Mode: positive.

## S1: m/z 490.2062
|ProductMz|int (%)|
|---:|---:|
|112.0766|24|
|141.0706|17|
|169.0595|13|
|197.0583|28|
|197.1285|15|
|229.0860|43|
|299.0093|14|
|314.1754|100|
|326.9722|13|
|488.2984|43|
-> Tentative composition C25H32NO9+. This scan alone may not settle the call. Elutes at 4.9 min.

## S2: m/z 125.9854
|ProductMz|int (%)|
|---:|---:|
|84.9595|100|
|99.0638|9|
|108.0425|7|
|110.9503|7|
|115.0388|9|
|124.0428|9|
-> Reads as inorganic or metal-containing ion. This scan alone may not settle the call. Estimated probability 0.61. Elutes at 4.6 min.

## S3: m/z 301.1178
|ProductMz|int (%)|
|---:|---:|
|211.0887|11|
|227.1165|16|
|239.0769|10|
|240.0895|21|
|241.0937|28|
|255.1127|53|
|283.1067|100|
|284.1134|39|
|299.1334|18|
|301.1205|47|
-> Ion C16H17N2O4+, likely [M+H]+ of C16H16N2O4; structure open. Estimated probability 0.86. Elutes at 4.1 min.
Fragment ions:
227.1165 C14H15N2O+ (C2H2O3 lost)
240.0895 C14H12N2O2+•
255.1127 C15H15N2O2+ (CH2O2 lost)
283.1067 C16H15N2O3+ (H2O lost)
301.1205 precursor

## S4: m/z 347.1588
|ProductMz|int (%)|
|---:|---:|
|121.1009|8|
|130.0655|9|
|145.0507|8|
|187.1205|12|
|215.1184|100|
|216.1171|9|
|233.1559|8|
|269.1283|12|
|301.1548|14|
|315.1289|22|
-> By mass alone: 145.0507 C7H5N4+, 121.1009 C9H13+. Elutes at 4.2 min.

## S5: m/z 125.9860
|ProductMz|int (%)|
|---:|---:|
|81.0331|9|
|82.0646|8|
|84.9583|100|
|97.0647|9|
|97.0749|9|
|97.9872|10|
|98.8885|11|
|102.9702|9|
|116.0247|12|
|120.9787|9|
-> Reads as inorganic or metal-containing ion. Estimated probability 0.80. Elutes at 5.0 min.

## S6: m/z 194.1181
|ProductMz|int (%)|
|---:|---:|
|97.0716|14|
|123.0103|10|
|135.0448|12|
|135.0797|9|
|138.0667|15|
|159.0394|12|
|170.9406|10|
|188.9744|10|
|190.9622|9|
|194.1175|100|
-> Tentative composition C11H16NO2+. This scan alone may not settle the call. Elutes at 4.9 min.

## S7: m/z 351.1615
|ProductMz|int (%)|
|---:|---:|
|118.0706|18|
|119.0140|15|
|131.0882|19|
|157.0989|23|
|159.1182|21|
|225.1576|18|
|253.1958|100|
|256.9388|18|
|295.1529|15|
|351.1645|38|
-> Tentative composition C19H27O4S+. Elutes at 5.0 min.

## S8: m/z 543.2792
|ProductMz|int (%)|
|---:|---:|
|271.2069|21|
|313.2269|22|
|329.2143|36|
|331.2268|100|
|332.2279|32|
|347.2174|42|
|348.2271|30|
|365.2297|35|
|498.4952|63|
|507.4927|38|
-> Ion formula C27H43O11+; adduct and structure open. This scan alone may not settle the call. Much of the strong signal is not assigned to this ion. Elutes at 4.3 min.

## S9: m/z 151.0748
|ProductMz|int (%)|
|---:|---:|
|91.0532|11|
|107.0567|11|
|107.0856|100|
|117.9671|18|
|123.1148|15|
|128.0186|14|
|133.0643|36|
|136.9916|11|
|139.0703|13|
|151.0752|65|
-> Ion C9H11O2+, likely [M+H]+ of C9H10O2; structure open. Estimated probability 0.86. Elutes at 4.8 min.
Fragment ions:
91.0532 C7H7+ (C2H4O2 lost)
107.0856 C8H11+ (CO2 lost)
133.0643 C9H9O+ (H2O lost)
151.0752 precursor

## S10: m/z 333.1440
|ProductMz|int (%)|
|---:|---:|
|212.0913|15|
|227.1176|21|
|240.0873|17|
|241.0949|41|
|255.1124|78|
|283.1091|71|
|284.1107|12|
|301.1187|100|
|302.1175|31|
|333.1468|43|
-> Ion C17H21N2O5+, likely [M+H]+ of C17H20N2O5; structure open. Elutes at 4.1 min.

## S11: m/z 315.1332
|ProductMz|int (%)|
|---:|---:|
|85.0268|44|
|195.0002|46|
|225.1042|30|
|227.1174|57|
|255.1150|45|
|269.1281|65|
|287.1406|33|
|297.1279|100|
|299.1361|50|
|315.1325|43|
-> Tentative composition C17H19N2O4+. Elutes at 4.9 min.

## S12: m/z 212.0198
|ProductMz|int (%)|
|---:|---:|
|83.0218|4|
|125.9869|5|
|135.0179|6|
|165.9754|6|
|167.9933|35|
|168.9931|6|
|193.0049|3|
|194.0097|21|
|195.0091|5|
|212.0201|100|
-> Ion C9H10NOS2+, likely [M+H]+ of C9H9NOS2; structure open. Estimated probability 0.80. Elutes at 4.7 min.
Fragment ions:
167.9933 C7H6NS2+ (C2H4O lost)
194.0097 C9H8NS2+ (H2O lost)
212.0201 precursor
Structure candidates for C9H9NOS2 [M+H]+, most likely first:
2-(1,3-benzothiazol-2-ylsulfanyl)ethanol, OCCSc1nc2ccccc2s1 0.42
none of these 0.58

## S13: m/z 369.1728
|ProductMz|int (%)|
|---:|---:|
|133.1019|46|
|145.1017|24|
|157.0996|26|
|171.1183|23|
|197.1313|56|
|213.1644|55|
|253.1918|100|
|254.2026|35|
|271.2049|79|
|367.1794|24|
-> Ion formula C19H29O5S+; adduct and structure open. Elutes at 5.0 min.

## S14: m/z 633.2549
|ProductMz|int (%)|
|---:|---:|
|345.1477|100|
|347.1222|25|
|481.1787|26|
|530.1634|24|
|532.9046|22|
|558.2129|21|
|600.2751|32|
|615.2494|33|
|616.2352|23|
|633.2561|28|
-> Not annotated. Elutes at 4.9 min.

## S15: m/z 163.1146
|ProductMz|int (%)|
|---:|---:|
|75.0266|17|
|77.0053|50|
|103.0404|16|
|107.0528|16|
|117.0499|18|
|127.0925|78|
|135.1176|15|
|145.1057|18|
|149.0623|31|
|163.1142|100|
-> Tentative composition C8H19OS+. This scan alone may not settle the call. Elutes at 4.7 min.

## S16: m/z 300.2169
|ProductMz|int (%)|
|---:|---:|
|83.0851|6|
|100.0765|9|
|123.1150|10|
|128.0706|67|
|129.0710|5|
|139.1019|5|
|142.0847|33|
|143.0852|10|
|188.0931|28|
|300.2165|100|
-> Ion C16H30NO4+, likely [M+H]+ of C16H29NO4; structure open. Elutes at 5.0 min.

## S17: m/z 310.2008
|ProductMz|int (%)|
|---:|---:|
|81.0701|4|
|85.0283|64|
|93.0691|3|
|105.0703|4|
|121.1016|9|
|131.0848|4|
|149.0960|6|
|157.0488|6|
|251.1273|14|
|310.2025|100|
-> Losses from the precursor: C3H9N to 251.1273. Ranked ion formulas (unconfirmed): C17H28NO4+ (53% of fragment height). Under C17H28NO4+: fragment formulas: 251.1273 C14H19O4+, 157.0488 C7H9O4+, 149.0960 C10H13O+, 131.0848 C10H11+, 121.1016 C9H13+, 105.0703 C8H9+, 93.0691 C7H9+, 85.0283 C4H5O2+, 81.0701 C6H9+. Elutes at 4.2 min.

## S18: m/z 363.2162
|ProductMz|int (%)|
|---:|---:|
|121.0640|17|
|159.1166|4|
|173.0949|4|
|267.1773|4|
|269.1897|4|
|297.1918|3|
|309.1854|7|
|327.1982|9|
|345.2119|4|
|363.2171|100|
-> Ion formula C21H31O5+; adduct and structure open. This scan alone may not settle the call. Elutes at 4.4 min.

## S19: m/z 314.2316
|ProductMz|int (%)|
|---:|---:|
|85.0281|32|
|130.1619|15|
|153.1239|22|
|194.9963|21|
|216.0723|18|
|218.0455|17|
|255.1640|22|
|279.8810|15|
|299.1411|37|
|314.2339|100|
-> By mass alone: 85.0281 C4H5O2+. Elutes at 5.0 min.

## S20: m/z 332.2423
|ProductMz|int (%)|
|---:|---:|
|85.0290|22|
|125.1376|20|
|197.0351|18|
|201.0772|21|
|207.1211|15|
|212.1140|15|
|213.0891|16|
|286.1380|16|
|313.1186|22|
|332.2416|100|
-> Ion formula C17H34NO5+; adduct and structure open. This scan alone may not settle the call. Much of the strong signal is not assigned to this ion. Elutes at 4.5 min.

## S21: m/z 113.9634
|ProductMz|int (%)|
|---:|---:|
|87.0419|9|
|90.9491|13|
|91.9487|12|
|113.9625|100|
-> Likely iron adduct ion: FeC2H4NO+. This scan alone may not settle the call. Estimated probability 0.94. Elutes at 4.5 min.

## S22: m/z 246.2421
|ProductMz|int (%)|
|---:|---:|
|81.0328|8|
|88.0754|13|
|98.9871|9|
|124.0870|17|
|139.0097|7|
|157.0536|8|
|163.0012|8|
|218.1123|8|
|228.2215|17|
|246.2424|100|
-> Tentative composition C14H32NO2+. This scan alone may not settle the call. Elutes at 5.0 min.

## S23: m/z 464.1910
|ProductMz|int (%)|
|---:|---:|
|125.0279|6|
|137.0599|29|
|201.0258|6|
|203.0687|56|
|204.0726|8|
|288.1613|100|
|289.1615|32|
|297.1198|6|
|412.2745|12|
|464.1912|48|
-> Tentative composition C23H30NO9+. Elutes at 4.3 min.

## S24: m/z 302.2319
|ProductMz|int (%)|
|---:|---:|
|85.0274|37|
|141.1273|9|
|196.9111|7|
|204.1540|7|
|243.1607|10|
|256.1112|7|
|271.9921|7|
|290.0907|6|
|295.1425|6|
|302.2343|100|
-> By mass alone: 141.1273 C9H17O+. Elutes at 4.7 min.

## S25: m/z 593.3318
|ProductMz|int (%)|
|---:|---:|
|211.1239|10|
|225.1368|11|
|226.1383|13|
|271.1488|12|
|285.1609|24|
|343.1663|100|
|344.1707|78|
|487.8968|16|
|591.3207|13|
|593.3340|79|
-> Ion formula C33H45N4O6+; adduct and structure open. This scan alone may not settle the call. Elutes at 4.4 min.

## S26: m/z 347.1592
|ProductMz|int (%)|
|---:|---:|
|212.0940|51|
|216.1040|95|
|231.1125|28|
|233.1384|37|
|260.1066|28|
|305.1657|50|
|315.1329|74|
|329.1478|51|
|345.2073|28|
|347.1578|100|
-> Tentative composition C18H23N2O5+. This scan alone may not settle the call. Elutes at 4.9 min.

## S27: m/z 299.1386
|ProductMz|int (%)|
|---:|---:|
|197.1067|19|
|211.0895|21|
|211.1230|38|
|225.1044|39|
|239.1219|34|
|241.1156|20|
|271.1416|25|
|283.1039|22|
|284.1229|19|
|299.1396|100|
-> Tentative composition C17H19N2O3+. Elutes at 4.2 min.

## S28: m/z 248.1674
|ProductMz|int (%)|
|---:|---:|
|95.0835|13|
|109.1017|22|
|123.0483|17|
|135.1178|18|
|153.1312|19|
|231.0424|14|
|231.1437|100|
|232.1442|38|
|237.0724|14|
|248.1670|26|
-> Tentative composition C12H26NO2S+. This scan alone may not settle the call. Elutes at 4.8 min.

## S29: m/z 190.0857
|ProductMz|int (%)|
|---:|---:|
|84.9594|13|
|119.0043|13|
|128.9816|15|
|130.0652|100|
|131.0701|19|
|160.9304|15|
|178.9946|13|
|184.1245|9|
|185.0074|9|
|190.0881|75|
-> Losses from the precursor: C2H4O2 to 130.0652. By mass alone: 130.0652 C9H8N+. Possible markers: 130.0652 (indole methylene). Ranked ion formulas (unconfirmed): C11H12NO2+ (15% of fragment height). Elutes at 4.2 min.

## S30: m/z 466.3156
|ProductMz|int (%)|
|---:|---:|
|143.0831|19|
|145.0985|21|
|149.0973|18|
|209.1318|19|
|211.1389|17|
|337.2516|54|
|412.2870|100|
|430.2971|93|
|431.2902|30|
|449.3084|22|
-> Ion formula C26H44NO6+; adduct and structure open. Elutes at 4.9 min.

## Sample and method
Source: Homo sapiens
Mass spectrometer: maXis 4G
Study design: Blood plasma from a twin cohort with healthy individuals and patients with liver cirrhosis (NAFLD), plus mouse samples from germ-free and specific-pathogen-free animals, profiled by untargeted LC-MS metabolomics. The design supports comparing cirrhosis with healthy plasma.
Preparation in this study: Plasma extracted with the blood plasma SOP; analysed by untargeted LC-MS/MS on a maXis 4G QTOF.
Material: blood plasma
Clinical group: healthy
Study: Nobel twin study blood plasma
